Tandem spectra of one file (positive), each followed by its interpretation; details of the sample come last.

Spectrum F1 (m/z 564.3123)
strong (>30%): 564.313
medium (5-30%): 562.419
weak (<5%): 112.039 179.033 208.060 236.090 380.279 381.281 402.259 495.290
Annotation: Losses from the precursor: C6H10O5 to 402.259. By mass alone: 112.039 C5H6NO2+. Observed at 360 s.

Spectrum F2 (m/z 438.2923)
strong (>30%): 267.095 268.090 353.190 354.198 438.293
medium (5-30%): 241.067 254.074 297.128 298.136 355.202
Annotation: Ranked ion formulas (unconfirmed): C27H40N3S+ 0.40. Observed at 363 s.

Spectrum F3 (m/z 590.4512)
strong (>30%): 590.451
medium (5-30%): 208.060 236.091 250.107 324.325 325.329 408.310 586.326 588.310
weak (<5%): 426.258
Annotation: Not annotated. Observed at 389 s.

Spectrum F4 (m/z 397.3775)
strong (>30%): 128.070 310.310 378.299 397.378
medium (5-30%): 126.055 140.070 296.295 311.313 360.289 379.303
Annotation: Tentative composition C24H49N2O2+. (p = 0.81). Observed at 399 s.
Peak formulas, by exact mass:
- 126.055 = C6H8NO2+
- 128.070 = C6H10NO2+
- 140.070 = C7H10NO2+
- 310.310 = C20H40NO+ (loss of C4H9NO)
- 397.378 = C24H49N2O2+ (precursor)

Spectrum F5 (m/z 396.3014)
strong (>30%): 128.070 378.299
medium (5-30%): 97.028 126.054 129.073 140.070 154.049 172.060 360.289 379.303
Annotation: By mass alone: 172.060 C7H10NO4+, 154.049 C7H8NO3+, 140.070 C7H10NO2+, 128.070 C6H10NO2+, 126.054 C6H8NO2+, 97.028 C5H5O2+. Observed at 411 s.

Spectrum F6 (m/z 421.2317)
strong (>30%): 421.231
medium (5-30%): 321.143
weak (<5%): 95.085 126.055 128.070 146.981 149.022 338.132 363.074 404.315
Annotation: Tentatively Tri(butoxyethyl)phosphate, CCCCOCCOP(=O)(OCCOCCCC)OCCOCCCC (C18H39O7P, [M+Na]+). Observed at 412 s.

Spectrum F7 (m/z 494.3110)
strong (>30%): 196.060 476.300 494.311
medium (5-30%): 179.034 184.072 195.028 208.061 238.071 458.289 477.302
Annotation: Losses from the precursor: H2O to 476.300, 2 H2O to 458.289. Observed at 417 s.

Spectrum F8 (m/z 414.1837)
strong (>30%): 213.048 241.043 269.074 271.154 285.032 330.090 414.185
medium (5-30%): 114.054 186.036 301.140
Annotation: By mass alone: 114.054 C5H8NO2+. Observed at 440 s.

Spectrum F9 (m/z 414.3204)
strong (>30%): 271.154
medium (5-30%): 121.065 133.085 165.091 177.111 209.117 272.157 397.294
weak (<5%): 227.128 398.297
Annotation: Tentatively CCCCCCC(C)(C)c1ccc(OCCOCCOCCOCCO)cc1 or a related isomer (C23H40O5, [M+NH4]+). (p = 0.51). Observed at 446 s.
Chance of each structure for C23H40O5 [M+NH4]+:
- 0.41 CCCCCCC(C)(C)c1ccc(OCCOCCOCCOCCO)cc1
- 0.59 something else
Peak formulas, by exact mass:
- 121.065 = C8H9O+
- 165.091 = C10H13O2+
- 209.117 = C12H17O3+
- 271.154 = C14H23O5+
- 397.294 = C23H41O5+ (loss of NH3)

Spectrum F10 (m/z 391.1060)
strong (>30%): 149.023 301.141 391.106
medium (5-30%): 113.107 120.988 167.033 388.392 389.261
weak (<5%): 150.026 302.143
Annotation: By mass alone: 113.107 C6H13N2+. Ranked ion formulas (unconfirmed): C17H19N4O5S+ 0.46. Observed at 458 s.

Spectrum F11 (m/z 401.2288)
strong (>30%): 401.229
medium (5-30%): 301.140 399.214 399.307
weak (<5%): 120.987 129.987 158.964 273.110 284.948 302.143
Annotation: Tentative composition C22H34NaO5+. Observed at 479 s.

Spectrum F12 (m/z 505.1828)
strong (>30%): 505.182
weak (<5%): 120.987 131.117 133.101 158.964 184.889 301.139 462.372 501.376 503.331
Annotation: By mass alone: 133.101 C10H13+. Observed at 483 s.

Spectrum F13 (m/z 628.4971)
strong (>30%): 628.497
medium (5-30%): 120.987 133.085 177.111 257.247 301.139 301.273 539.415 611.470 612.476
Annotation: Tentative composition C32H70NO10+. Observed at 499 s.

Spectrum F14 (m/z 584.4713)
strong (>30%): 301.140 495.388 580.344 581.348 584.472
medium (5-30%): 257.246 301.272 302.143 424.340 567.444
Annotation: Tentative composition C30H66NO9+. Much of the strong signal is not assigned to this ion. Observed at 500 s.

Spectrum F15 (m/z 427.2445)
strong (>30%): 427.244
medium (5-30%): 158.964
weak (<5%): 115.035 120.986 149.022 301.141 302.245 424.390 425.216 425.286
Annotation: By mass alone: 149.022 C8H5O3+. Observed at 505 s.

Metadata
Source given for the study: culture-fungus
MS platform: maXis
Material: fungal culture extract on rice medium
Medium: rice
Method: maXis QTOF LC-MS
Project: Deep Sea Marine Fungus VLC Fractions
Keywords: Fungus, Marine, Solid media, Extracts
